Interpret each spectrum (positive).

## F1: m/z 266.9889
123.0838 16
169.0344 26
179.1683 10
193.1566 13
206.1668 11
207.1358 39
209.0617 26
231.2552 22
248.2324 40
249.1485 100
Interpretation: Likely inorganic or metal-containing ion. This scan alone may not settle the call. RT = 83.7 min

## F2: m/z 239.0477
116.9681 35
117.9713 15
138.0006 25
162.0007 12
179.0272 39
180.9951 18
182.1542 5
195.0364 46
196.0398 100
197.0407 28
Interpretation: Likely inorganic or metal-containing ion. This scan alone may not settle the call. RT = 83.7 min

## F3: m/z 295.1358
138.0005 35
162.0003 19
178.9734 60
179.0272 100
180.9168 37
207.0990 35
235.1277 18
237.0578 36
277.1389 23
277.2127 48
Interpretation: No formula scored well. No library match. RT = 83.9 min

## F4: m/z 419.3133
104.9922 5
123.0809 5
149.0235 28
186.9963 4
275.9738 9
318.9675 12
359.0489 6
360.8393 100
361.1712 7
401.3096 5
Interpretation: Best ion formula, uncertain: C26H43O4+. This scan alone may not settle the call. RT = 83.9 min

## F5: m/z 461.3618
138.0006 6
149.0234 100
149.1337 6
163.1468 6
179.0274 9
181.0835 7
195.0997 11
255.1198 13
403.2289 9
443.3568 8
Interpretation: Best ion formula, uncertain: C29H49O4+. RT = 84.2 min.
Annotated peaks: 149.0234 C8H5O3+; 149.1337 C11H17+
Possible structures for C29H48O4 [M+H]+ (probability): 1-O-decyl 2-O-undecyl benzene-1,2-dicarboxylate, CCCCCCCCCCCOC(=O)c1ccccc1C(=O)OCCCCCCCCCC, p=0.11; 2-henicosoxycarbonylbenzoic acid, CCCCCCCCCCCCCCCCCCCCCOC(=O)c1ccccc1C(=O)O, p=0.04; something else, p=0.85

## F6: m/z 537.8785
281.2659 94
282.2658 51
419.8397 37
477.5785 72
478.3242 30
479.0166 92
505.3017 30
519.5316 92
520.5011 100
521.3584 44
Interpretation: Likely inorganic or metal-containing ion. This scan alone may not settle the call. RT = 84.3 min

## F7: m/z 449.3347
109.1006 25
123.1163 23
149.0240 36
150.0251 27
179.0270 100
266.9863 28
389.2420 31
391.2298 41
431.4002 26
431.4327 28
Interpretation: Low-mass fragments fit 123.1163 C9H15+, 109.1006 C8H13+. No formula scored well. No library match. RT = 84.5 min

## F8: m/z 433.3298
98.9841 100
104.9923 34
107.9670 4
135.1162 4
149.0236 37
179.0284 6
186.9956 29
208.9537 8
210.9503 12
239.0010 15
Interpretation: Best ion formula, uncertain: C27H45O4+. This scan alone may not settle the call. Some main peaks are unassigned, so the spectrum may be mixed. RT = 84.6 min

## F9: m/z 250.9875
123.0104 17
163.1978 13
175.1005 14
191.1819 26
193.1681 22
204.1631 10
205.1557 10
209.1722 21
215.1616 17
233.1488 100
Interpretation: Likely inorganic or metal-containing ion. This scan alone may not settle the call. RT = 84.7 min

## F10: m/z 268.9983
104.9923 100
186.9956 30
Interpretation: Probably not a sample metabolite as such: salt cluster ion, C6H9O6Na4+. RT = 84.8 min

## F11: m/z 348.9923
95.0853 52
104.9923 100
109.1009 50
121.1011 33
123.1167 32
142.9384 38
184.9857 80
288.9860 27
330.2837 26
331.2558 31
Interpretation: Low-mass fragments fit 123.1167 C9H15+, 121.1011 C9H13+, 109.1009 C8H13+, 95.0853 C7H11+. No formula scored well. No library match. RT = 84.8 min

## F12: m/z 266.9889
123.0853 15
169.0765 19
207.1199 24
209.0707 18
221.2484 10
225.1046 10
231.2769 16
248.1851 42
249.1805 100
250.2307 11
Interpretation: Likely inorganic or metal-containing ion. This scan alone may not settle the call. RT = 84.9 min

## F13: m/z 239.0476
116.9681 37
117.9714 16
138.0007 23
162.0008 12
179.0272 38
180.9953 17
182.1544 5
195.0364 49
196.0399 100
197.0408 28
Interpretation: Best ion formula, uncertain: C10H11N2O3S+. This scan alone may not settle the call. RT = 84.9 min

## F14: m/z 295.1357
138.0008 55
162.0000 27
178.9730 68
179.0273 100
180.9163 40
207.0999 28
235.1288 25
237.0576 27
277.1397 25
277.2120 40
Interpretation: No formula scored well. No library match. RT = 85.0 min

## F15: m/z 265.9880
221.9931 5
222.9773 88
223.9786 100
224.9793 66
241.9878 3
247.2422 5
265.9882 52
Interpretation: Likely inorganic or metal-containing ion. RT = 85.0 min

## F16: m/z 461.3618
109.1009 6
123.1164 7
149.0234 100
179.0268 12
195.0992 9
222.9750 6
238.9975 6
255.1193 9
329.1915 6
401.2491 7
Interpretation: Best ion formula, uncertain: C29H49O4+. RT = 85.3 min.
Annotated peaks: 109.1009 C8H13+; 123.1164 C9H15+; 149.0234 C8H5O3+
Possible structures for C29H48O4 [M+H]+ (probability): 1-O-decyl 2-O-undecyl benzene-1,2-dicarboxylate, CCCCCCCCCCCOC(=O)c1ccccc1C(=O)OCCCCCCCCCC, p=0.11; 2-henicosoxycarbonylbenzoic acid, CCCCCCCCCCCCCCCCCCCCCOC(=O)c1ccccc1C(=O)O, p=0.04; something else, p=0.85

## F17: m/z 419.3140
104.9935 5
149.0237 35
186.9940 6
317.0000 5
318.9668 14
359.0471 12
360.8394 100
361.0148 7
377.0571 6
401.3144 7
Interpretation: Likely formula C26H42O4 ([M+H]+, ion C26H43O4+). RT = 85.3 min

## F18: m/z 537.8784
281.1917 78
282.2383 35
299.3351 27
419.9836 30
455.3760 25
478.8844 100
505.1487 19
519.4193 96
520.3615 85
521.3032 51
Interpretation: Likely inorganic or metal-containing ion. This scan alone may not settle the call. RT = 85.5 min

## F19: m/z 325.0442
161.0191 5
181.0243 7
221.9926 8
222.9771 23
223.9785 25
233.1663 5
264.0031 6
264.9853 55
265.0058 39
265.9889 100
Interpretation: Probably not a sample metabolite as such: calcium adduct ion, CaC16H15NO2S+. RT = 85.7 min

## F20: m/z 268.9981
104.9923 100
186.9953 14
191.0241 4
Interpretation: Probably not a sample metabolite as such: salt cluster ion, C6H9O6Na4+. RT = 85.8 min

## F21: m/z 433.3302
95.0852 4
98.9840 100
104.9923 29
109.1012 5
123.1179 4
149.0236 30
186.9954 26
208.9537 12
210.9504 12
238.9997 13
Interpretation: Best ion formula, uncertain: C27H45O4+. This scan alone may not settle the call. Some main peaks are unassigned, so the spectrum may be mixed. RT = 85.8 min

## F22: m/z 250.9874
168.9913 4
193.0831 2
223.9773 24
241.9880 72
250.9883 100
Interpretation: Likely inorganic or metal-containing ion. RT = 85.9 min

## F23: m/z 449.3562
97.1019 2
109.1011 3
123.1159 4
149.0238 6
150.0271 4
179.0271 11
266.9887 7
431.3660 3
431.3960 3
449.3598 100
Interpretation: Low-mass fragments fit 109.1011 C8H13+, 97.1019 C7H13+. No formula scored well. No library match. RT = 85.9 min

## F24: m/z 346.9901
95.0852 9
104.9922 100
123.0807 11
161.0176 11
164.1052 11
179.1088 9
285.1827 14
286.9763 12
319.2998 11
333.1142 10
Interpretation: Low-mass fragments fit 123.0807 C8H11O+, 95.0852 C7H11+. No formula scored well. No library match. RT = 86.0 min

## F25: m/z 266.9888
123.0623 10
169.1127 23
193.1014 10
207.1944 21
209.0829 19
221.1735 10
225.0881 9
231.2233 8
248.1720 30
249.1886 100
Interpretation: Likely inorganic or metal-containing ion. This scan alone may not settle the call. RT = 86.2 min

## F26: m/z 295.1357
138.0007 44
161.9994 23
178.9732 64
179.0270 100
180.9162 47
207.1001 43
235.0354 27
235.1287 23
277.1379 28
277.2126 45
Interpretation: No formula scored well. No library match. RT = 86.2 min

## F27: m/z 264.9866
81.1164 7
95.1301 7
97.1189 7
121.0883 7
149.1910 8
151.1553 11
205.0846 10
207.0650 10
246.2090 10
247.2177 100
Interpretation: No formula scored well. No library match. RT = 86.2 min

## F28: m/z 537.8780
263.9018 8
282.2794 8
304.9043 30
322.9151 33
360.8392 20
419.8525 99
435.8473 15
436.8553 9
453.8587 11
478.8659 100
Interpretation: Likely inorganic or metal-containing ion. RT = 86.6 min

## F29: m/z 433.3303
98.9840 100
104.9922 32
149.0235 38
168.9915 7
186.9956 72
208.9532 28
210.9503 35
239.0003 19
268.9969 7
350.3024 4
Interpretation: Best ion formula, uncertain: C27H45O4+. This scan alone may not settle the call. RT = 86.9 min

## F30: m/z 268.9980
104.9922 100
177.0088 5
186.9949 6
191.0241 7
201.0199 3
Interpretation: Probably not a sample metabolite as such: salt cluster ion, C6H9O6Na4+. This scan alone may not settle the call. RT = 86.9 min

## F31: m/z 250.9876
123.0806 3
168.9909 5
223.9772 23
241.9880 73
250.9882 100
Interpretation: Likely inorganic or metal-containing ion. RT = 87.0 min

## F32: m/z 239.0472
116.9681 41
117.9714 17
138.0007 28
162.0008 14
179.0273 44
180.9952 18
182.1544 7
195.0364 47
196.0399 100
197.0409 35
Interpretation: Likely inorganic or metal-containing ion. This scan alone may not settle the call. RT = 87.2 min

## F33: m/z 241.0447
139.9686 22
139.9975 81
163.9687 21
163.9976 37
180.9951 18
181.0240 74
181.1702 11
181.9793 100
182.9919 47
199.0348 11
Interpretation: Losses from the precursor: C2H2O to 199.0348, C2H4O2 to 181.0240. No formula scored well. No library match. RT = 87.2 min

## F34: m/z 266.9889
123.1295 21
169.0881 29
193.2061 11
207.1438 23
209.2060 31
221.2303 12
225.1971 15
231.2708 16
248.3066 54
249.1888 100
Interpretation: Likely inorganic or metal-containing ion. This scan alone may not settle the call. RT = 87.3 min

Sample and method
Sample origin: Homo sapiens
Instrument: LTQ Orbitrap Velos
Material: Calu-3 2B4 cells
Method: lipidomics, positive mode
Time: 24 hours
Treatment: MERS-CoV delta35 mutant infection
Project: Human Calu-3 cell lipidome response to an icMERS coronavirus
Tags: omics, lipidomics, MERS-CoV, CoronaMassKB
